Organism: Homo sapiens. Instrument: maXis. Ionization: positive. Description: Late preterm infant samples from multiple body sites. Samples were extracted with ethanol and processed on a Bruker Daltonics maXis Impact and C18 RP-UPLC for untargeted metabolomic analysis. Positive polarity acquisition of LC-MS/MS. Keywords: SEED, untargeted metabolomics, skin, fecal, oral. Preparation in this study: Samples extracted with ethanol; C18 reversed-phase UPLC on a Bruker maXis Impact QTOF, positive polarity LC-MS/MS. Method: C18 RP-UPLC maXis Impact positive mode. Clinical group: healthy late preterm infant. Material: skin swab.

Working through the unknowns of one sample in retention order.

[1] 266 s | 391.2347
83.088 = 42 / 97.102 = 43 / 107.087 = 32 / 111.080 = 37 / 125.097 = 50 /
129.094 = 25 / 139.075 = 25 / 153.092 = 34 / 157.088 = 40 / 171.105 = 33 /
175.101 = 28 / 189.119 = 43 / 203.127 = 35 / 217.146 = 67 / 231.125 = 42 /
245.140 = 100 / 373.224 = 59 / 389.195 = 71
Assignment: Tentative composition C19H35O8+.
Peaks: 97.102 C7H13+; 107.087 C8H11+; 111.080 C7H11O+; 125.097 C8H13O+; 139.075 C8H11O2+; 153.092 C9H13O2+; 203.127 C10H19O4+; 217.146 C11H21O4+; 231.125 C11H19O5+; 245.140 C12H21O5+; 373.224 C19H33O7+

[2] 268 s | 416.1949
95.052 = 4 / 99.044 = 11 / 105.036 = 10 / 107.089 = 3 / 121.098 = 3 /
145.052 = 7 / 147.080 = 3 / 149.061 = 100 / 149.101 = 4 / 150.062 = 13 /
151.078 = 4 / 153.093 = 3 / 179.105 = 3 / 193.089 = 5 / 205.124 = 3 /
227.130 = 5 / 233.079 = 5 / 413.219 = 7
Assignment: Tentative composition C19H30NO9+.
Possible structures for C19H26O9 [M+NH4]+ (probability): O=C(O)CCC(=O)OCCOCCOCCOCCOC(=O)c1ccccc1 (in silico), p=0.17; other, p=0.83
Peaks: 99.044 C5H7O2+; 149.061 C9H9O2+; 227.130 C12H19O4+

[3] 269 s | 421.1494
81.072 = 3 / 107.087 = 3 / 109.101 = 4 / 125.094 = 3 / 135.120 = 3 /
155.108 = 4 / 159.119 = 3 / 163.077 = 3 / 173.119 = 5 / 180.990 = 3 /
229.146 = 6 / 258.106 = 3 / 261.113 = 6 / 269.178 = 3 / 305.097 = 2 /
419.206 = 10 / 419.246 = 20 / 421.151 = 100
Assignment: Tentative composition C19H26NaO9+. A better scan would help confirm this.
Peaks: 107.087 C8H11+; 109.101 C8H13+; 125.094 C6H14NaO+; 155.108 C9H15O2+; 159.119 C12H15+; 163.077 C10H11O2+; 173.119 C9H17O3+; 229.146 C12H21O4+; 269.178 C15H25O4+; 305.097 C14H18NaO6+; 421.151 precursor

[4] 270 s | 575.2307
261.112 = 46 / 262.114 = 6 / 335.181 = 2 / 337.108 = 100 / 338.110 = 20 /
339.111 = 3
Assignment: Tentative composition C31H36NaO9+.

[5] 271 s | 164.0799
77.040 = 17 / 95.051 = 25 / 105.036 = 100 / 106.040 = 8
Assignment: Composition C10H11O2+; not identified further. The selected precursor is its M+1 isotope peak.

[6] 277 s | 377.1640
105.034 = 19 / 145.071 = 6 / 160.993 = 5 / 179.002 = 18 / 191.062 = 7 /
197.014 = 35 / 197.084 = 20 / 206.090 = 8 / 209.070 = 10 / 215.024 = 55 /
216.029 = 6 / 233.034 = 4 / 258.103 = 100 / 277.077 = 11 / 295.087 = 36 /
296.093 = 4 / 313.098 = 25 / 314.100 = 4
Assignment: Candidate ion formulas, none certain: C18H25N4O3S+ 0.16.

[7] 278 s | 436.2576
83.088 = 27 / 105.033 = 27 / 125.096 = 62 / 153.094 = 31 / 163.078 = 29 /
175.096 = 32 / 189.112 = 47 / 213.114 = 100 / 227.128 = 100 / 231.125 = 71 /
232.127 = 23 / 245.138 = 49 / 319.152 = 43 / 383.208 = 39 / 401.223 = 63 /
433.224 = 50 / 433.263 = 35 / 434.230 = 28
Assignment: Tentative composition C20H38NO9+.
Peaks: 105.033 C7H5O+; 125.096 C8H13O+; 175.096 C8H15O4+; 189.112 C9H17O4+; 213.114 C11H17O4+; 227.128 C12H19O4+; 231.125 C11H19O5+; 245.138 C12H21O5+; 319.152 C18H23O5+; 383.208 C20H31O7+

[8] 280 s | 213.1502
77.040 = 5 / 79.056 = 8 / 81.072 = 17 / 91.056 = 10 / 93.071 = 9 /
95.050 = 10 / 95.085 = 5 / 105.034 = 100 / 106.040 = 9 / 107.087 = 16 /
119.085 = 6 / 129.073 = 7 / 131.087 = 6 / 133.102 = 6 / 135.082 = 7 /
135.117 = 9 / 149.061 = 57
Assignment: Composition C12H21O3+; not identified further. A better scan would help confirm this.
Peaks: 77.040 C6H5+; 81.072 C6H9+; 93.071 C7H9+; 95.050 C6H7O+; 95.085 C7H11+; 105.034 C7H5O+; 107.087 C8H11+; 119.085 C9H11+; 131.087 C10H11+; 133.102 C10H13+; 135.082 C9H11O+; 135.117 C10H15+

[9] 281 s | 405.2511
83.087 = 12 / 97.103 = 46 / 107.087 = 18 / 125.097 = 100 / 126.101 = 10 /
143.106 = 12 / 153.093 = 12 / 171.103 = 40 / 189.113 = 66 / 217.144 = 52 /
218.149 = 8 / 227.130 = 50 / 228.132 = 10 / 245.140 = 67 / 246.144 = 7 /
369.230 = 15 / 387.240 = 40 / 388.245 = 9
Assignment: Tentative composition C20H37O8+.
Peaks: 83.087 C6H11+; 97.103 C7H13+; 107.087 C8H11+; 125.097 C8H13O+; 143.106 C8H15O2+; 153.093 C9H13O2+; 171.103 C9H15O3+; 189.113 C9H17O4+; 217.144 C11H21O4+; 227.130 C12H19O4+; 245.140 C12H21O5+; 369.230 C20H33O6+; 387.240 C20H35O7+

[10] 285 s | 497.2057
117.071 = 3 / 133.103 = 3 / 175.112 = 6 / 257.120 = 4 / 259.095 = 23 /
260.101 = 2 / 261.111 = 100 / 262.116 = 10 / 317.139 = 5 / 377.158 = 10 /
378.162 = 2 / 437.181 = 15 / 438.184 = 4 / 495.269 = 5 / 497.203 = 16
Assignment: Tentative composition C22H34NaO11+. A better scan would help confirm this.
Peaks: 175.112 C12H15O+; 317.139 C16H22NaO5+; 497.203 precursor

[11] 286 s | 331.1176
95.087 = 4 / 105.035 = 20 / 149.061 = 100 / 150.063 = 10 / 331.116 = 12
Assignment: Ion C16H20NaO6+, likely [M+Na]+ of C16H20O6; structure open.
Possible structures for C16H20O6 [M+Na]+ (probability): 2-[2-(2-prop-2-enoyloxyethoxy)ethoxy]ethyl benzoate, C=CC(=O)OCCOCCOCCOC(=O)c1ccccc1, p=0.09; CCOC(=O)CC1(C2(c3ccccc3)OCCO2)OCCO1, p=0.08; other, p=0.83
Peaks: 105.035 C7H5O+; 149.061 C9H9O2+; 331.116 precursor

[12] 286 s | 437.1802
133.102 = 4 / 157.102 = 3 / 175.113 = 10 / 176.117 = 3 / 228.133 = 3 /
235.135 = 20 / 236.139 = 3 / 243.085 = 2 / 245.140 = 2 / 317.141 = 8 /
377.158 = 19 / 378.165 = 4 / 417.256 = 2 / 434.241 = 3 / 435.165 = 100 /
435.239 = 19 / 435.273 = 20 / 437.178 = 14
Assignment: Ion C20H30NaO9+, likely [M+Na]+ of C20H30O9; structure open.

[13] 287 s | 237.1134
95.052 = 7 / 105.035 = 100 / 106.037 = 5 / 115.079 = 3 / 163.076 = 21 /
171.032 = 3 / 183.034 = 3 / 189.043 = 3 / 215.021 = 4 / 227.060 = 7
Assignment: Ion C13H17O4+, likely [M+H]+ of C13H16O4; structure open. A better scan would help confirm this.
Peaks: 105.035 C7H5O+; 163.076 C10H11O2+

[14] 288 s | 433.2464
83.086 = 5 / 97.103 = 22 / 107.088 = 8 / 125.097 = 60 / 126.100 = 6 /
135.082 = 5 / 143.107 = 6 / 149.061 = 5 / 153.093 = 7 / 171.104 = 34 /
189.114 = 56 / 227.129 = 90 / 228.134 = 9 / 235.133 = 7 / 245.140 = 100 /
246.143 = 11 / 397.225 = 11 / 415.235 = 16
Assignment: Probably not a sample metabolite as such: magnesium adduct ion, MgC18H39N3O5S+.

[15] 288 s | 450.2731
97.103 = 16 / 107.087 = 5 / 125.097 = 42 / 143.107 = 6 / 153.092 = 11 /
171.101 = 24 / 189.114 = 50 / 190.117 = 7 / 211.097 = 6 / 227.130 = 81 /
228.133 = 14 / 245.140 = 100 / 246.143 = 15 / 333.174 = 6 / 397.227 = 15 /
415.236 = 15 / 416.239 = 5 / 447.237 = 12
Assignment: Tentative composition C21H40NO9+.
Peaks: 97.103 C7H13+; 107.087 C8H11+; 125.097 C8H13O+; 143.107 C8H15O2+; 153.092 C9H13O2+; 171.101 C9H15O3+; 189.114 C9H17O4+; 211.097 C11H15O4+; 227.130 C12H19O4+; 245.140 C12H21O5+; 333.174 C19H25O5+; 397.227 C21H33O7+; 415.236 C21H35O8+
